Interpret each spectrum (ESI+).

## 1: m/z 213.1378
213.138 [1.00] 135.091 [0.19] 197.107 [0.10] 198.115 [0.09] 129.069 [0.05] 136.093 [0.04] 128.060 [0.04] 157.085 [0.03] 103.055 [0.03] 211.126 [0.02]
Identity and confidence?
C14H17N2+; most likely C14H16N2 as [M+H]+. No structure assigned. This scan alone may not settle the call. (p = 0.88). RT 273 s.

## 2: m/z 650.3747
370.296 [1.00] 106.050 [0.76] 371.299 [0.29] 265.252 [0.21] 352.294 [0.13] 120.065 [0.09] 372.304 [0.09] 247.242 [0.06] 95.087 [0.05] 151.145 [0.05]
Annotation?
Tentative composition C31H56NO13+. (p = 0.65). RT 293 s.

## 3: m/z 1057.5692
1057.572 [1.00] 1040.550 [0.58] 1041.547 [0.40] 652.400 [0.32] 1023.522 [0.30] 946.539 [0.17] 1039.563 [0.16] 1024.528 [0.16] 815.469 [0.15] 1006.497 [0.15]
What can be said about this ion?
C49H77N12O14+; most likely C49H76N12O14 as [M+H]+. No structure assigned. (p = 0.75). RT 284 s.

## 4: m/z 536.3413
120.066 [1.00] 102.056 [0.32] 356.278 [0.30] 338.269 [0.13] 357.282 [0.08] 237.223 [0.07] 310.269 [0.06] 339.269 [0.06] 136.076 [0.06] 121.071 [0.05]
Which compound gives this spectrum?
C26H50NO10+; most likely C26H49NO10 as [M+H]+. No structure assigned. (p = 0.82). RT 267 s.

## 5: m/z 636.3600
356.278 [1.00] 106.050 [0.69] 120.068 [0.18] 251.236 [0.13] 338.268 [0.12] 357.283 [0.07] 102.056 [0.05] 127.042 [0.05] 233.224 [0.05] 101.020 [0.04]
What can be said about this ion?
Tentative composition C30H54NO13+. (p = 0.61). RT 280 s.

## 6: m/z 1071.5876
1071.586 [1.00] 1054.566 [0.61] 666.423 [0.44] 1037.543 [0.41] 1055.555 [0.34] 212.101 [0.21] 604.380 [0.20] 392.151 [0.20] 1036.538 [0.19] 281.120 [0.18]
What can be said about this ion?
[M+H]+ of C50H78N12O14; a weak lead is Iturin A6, CC(C)CCCCCCCCCCC1CC(O)=NC(CC(N)=O)C(O)=NC(Cc2ccc(O)cc2)C(O)=NC(CC(N)=O)C(O)=NC(CCC(N)=O)C(=O)N2CCCC2C(O)=NC(CC(N)=O)C(O)=NC(CO)C(O)=N1 or something close to it. (p = 0.58). RT 300 s.
Possible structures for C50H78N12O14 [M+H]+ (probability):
- 0.32 Iturin A6, CC(C)CCCCCCCCCCC1CC(O)=NC(CC(N)=O)C(O)=NC(Cc2ccc(O)cc2)C(O)=NC(CC(N)=O)C(O)=NC(CCC(N)=O)C(=O)N2CCCC2C(O)=NC(CC(N)=O)C(O)=NC(CO)C(O)=N1
- 0.08 Iturin A-7, CCCCCCCCCCCCCC1CC(O)=NC(CC(N)=O)C(O)=NC(Cc2ccc(O)cc2)C(O)=NC(CC(N)=O)C(O)=NC(CCC(N)=O)C(=O)N2CCCC2C(O)=NC(CC(N)=O)C(O)=NC(CO)C(O)=N1
- 0.03 CC(C)CCCCCCCCCCC1CC(O)=NC(CC(N)=O)C(O)=NC(Cc2ccc(O)cc2)C(O)=NC(CC(N)=O)C(O)=NC(CCC(N)=O)C(=O)N2CCCC2C(O)=NC(CO)C(O)=NC(CC(N)=O)C(O)=N1
- 0.57 something else

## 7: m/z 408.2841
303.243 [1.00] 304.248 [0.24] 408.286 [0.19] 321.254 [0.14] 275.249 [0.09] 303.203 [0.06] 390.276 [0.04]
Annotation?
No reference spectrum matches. Formula candidates: C22H38N3O4+, score 0.86. Top candidate: [M+H]+ of C22H37N3O4. RT 281 s.

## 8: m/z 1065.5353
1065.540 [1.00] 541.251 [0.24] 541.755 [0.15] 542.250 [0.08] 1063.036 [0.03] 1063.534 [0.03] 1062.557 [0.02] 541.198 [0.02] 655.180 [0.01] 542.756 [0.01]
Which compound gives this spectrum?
Tentative composition C48H74N12NaO14+. Another ion of the same compound would help confirm this. RT 275 s.

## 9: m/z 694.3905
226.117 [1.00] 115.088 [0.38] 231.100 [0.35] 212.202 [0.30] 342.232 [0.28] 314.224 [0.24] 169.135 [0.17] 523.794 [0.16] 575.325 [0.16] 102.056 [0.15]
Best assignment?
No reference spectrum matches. No formula scored well. Small ions: 169.135 C9H17N2O+, 115.088 C5H11N2O+, 102.056 C4H8NO2+. RT 299 s.

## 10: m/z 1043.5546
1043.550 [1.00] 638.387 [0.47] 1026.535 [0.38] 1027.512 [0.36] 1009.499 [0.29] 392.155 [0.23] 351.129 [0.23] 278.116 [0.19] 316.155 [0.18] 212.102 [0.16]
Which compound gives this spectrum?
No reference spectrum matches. No formula scored well. Mass differences fit NH3 to 1026.535. RT 276 s.

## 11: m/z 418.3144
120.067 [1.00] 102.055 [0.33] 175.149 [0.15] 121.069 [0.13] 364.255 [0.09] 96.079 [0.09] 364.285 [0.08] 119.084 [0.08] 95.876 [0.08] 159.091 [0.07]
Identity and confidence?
C22H44NO6+; most likely C22H43NO6 as [M+H]+. No structure assigned. (p = 0.78). RT 272 s.
Possible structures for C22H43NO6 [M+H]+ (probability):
- 0.48 2-(9,10-dihydroxyoctadecanoylamino)-3-hydroxybutanoic acid, CCCCCCCCC(O)C(O)CCCCCCCC(=O)NC(C(=O)O)C(C)O
- 0.52 something else

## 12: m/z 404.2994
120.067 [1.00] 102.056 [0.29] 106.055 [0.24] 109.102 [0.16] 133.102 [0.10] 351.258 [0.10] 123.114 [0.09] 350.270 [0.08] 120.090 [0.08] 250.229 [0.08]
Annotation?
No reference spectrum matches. Formula candidates: C21H42NO6+, score 0.39. Small ions: 133.102 C10H13+, 109.102 C8H13+, 102.056 C4H8NO2+. RT 262 s.

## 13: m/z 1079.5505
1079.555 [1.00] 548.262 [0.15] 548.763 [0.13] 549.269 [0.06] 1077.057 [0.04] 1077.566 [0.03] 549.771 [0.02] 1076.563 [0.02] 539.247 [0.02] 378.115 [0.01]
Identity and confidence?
Tentative composition C49H76N12NaO14+. Another ion of the same compound would help confirm this. RT 285 s.

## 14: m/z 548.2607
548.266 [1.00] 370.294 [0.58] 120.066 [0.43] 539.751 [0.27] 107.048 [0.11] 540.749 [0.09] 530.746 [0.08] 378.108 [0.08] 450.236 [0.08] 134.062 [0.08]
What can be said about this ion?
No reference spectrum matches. No formula scored well. Small ions: 120.066 C4H10NO3+. RT 287 s.

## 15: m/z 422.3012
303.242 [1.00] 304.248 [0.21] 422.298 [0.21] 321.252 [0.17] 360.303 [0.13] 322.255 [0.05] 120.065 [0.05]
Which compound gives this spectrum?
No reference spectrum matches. Formula candidates: C23H40N3O4+, score 0.74. Top candidate: [M+H]+ of C23H39N3O4. RT 291 s.

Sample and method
Organism: Bacillus subtilis
MS platform: maXis
Sample: genotype: morphotype S; strain: EA-CB0015
Data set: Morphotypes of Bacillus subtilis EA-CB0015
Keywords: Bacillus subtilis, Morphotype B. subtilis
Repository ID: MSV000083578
